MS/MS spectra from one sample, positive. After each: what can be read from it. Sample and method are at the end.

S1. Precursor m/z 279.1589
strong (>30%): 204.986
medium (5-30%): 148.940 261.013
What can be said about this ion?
Best ion formula, uncertain: C16H23O4+. A better scan would help confirm this. Much of the strong signal is not assigned to this ion. Observed at 1.7 min.

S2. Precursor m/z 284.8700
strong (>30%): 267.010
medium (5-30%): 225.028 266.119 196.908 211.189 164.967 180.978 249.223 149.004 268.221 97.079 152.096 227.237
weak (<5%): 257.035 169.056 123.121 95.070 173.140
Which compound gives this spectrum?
Likely inorganic or metal-containing ion. A better scan would help confirm this. Observed at 0.8 min.

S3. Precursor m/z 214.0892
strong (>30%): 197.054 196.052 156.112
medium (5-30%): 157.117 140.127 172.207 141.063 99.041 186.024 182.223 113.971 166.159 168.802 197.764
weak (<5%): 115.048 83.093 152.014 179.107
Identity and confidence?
Best ion formula, uncertain: C10H16NO2S+. A better scan would help confirm this. Much of the strong signal is not assigned to this ion. Observed at 0.4 min.

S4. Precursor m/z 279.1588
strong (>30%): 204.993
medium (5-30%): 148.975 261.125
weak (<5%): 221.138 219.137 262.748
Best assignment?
Best ion formula, uncertain: C16H23O4+. A better scan would help confirm this. Much of the strong signal is not assigned to this ion. Observed at 0.3 min.

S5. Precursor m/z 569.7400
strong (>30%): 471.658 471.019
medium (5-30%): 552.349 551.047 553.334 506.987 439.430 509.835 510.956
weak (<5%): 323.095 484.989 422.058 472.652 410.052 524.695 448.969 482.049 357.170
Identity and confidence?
Likely inorganic or metal-containing ion. A better scan would help confirm this. Observed at 1.4 min.

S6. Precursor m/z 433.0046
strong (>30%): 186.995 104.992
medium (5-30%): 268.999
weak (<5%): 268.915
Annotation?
Probably not a sample metabolite as such: salt cluster ion, C10H15O10Na6+. Observed at 2.7 min.

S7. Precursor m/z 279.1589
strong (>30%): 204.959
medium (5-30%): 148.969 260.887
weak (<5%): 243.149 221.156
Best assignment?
Best ion formula, uncertain: C16H23O4+. A better scan would help confirm this. Much of the strong signal is not assigned to this ion. Observed at 0.7 min.

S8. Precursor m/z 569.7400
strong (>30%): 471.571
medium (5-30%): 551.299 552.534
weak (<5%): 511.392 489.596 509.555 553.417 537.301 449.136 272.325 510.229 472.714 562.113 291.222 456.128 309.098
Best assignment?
Likely inorganic or metal-containing ion. A better scan would help confirm this. Observed at 0.6 min.

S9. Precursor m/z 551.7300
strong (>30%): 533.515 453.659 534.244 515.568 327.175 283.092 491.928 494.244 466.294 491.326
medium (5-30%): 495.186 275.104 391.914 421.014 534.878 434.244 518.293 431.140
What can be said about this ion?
Likely inorganic or metal-containing ion. A better scan would help confirm this. Observed at 1.6 min.

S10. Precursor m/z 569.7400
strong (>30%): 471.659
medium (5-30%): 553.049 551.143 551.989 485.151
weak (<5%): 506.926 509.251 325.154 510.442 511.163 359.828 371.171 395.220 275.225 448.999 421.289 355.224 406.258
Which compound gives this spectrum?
Likely inorganic or metal-containing ion. A better scan would help confirm this. Observed at 2.0 min.

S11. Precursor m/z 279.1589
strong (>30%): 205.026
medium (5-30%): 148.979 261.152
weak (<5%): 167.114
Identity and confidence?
Best ion formula, uncertain: C16H23O4+. A better scan would help confirm this. Much of the strong signal is not assigned to this ion. Observed at 2.1 min.

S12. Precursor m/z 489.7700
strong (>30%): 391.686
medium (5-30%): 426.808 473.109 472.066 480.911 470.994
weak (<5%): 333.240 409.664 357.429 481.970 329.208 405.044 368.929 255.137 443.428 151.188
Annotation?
Likely inorganic or metal-containing ion. A better scan would help confirm this. Observed at 0.1 min.

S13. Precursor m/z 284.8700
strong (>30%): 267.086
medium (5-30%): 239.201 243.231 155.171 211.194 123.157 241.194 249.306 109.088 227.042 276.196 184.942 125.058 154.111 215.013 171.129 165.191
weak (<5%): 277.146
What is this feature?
Likely inorganic or metal-containing ion. A better scan would help confirm this. Observed at 2.0 min.

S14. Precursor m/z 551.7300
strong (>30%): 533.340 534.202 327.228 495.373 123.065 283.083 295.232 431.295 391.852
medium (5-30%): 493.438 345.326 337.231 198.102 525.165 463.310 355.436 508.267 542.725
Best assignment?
Likely inorganic or metal-containing ion. A better scan would help confirm this. Observed at 1.0 min.

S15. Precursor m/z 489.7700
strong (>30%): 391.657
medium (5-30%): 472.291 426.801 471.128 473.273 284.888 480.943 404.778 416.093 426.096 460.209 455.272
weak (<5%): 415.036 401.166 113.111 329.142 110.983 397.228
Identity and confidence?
Likely inorganic or metal-containing ion. A better scan would help confirm this. Observed at 1.9 min.

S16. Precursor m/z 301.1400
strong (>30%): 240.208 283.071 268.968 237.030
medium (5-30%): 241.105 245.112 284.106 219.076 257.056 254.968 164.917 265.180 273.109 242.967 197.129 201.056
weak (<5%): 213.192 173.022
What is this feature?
Best ion formula, uncertain: C16H22NaO4+. A better scan would help confirm this. Much of the strong signal is not assigned to this ion. Observed at 2.8 min.

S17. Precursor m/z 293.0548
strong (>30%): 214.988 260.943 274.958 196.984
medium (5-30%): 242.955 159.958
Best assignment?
Likely inorganic or metal-containing ion. Observed at 2.3 min.

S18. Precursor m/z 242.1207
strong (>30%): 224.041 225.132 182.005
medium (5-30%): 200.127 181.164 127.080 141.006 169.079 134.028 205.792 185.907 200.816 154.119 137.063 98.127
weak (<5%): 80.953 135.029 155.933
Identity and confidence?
Best ion formula, uncertain: C12H20NO2S+. A better scan would help confirm this. Much of the strong signal is not assigned to this ion. Observed at 1.0 min.

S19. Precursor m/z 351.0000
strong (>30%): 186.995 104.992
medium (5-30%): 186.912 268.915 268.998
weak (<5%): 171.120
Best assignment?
Probably not a sample metabolite as such: salt cluster ion, C8H12O8Na5+. Observed at 2.7 min.

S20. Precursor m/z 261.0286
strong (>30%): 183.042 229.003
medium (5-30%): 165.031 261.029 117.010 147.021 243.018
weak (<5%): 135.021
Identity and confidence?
Likely metal adduct ion. Observed at 2.3 min.

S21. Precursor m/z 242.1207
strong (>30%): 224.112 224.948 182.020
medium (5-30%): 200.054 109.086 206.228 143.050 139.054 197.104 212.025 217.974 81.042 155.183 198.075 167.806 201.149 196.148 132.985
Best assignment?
Best ion formula, uncertain: C12H20NO2S+. A better scan would help confirm this. Much of the strong signal is not assigned to this ion. Observed at 1.4 min.

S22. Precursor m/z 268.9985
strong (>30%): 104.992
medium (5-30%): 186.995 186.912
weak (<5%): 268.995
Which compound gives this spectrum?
Best ion formula, uncertain: C10H7Cl2N4O+. A better scan would help confirm this. Much of the strong signal is not assigned to this ion. Observed at 2.8 min.

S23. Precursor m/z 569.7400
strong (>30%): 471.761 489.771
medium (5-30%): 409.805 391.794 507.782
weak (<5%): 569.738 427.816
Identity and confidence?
Likely inorganic or metal-containing ion. Observed at 0.2 min.

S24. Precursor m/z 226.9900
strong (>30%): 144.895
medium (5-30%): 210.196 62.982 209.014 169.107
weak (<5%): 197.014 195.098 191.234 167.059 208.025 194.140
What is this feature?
Likely inorganic or metal-containing ion. A better scan would help confirm this. Observed at 2.8 min.

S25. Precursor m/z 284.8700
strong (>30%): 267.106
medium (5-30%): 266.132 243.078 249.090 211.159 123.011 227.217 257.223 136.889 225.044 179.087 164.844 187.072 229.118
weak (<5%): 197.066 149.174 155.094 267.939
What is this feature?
Likely inorganic or metal-containing ion. A better scan would help confirm this. Observed at 1.4 min.

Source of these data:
Organism or sample type: Homo sapiens
Acquired on: LTQ Velos ETD
Clinical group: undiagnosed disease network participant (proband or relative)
Method: LC-MS/MS lipidomics positive mode
Material: blood plasma
Dataset: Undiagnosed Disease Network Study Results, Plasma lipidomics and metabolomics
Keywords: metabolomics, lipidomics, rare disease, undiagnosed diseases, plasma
